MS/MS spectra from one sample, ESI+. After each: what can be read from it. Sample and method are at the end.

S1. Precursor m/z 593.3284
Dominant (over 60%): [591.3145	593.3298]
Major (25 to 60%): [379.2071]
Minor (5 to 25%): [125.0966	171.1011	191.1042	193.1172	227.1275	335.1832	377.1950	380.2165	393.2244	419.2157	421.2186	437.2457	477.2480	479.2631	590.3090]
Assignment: Ion formula probably C30H50NaO10+. This scan alone may not settle the call. RT = 5.8 min

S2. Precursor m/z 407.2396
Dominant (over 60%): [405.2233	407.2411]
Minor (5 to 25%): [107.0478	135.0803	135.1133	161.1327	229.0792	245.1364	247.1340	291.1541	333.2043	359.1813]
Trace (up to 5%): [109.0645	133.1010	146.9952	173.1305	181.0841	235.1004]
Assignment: Ion formula probably C21H36NaO6+. RT = 5.7 min

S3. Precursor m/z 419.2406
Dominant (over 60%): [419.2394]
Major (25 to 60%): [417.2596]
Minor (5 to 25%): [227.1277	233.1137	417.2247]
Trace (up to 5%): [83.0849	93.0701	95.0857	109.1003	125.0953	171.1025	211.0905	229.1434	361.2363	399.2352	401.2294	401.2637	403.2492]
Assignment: Ion formula probably C22H36NaO6+. This scan alone may not settle the call. RT = 5.8 min

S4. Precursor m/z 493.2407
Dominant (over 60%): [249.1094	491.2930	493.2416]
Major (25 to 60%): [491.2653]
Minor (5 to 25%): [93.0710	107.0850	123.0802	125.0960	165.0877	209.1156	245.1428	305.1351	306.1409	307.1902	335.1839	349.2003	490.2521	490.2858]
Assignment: Composition C24H38NaO9+; not identified further. Another ion of the same compound would help confirm this. RT = 5.8 min

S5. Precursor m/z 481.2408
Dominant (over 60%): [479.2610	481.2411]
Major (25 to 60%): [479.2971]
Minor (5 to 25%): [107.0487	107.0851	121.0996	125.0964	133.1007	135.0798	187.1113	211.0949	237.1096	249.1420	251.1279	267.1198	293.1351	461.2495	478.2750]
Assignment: Low-mass fragments fit 133.1007 C10H13+, 125.0964 C8H13O+, 107.0851 C8H11+. No formula scored well. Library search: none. RT = 5.8 min

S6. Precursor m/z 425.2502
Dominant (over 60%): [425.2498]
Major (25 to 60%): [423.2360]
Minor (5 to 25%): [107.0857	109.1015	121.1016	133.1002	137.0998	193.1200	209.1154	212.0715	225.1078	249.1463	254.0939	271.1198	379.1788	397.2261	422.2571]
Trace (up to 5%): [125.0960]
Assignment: Low-mass fragments fit 125.0960 C8H13O+, 121.1016 C9H13+, 109.1015 C8H13+, 107.0857 C8H11+. No formula scored well. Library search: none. RT = 5.7 min

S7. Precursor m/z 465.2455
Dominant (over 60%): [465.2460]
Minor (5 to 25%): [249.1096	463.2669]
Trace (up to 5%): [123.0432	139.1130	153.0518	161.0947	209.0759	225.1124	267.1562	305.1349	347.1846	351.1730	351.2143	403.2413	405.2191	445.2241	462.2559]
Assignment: Ion formula probably C23H38NaO8+. RT = 5.7 min

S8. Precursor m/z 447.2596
Dominant (over 60%): [227.1274 [C12H19O4+]	241.1430 [C13H21O4+]]
Major (25 to 60%): [97.1010 [C7H13+]	121.1012 [C9H13+]	125.0955 [C8H13O+]	139.1119 [C9H15O+]	171.1001	203.1278 [C10H19O4+]	245.1365	259.1535 [C13H23O5+ (C9H16O4 lost)]	429.2484 [C22H37O8+ (H2O lost)]	445.2539]
Minor (5 to 25%): [93.0705 [C7H9+]	185.1162 [C10H17O3+]	189.1135	228.1316	411.2367 [C22H35O7+ (2 H2O lost)]	445.2206]
Assignment: Ion formula probably C22H39O9+. RT = 5.7 min

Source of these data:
Organism: Homo sapiens
MS platform: maXis
Study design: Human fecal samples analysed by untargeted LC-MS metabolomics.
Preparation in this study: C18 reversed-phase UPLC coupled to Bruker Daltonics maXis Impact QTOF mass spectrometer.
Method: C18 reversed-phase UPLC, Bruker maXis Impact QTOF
Material: feces
Project: ONR - Human- QTOF
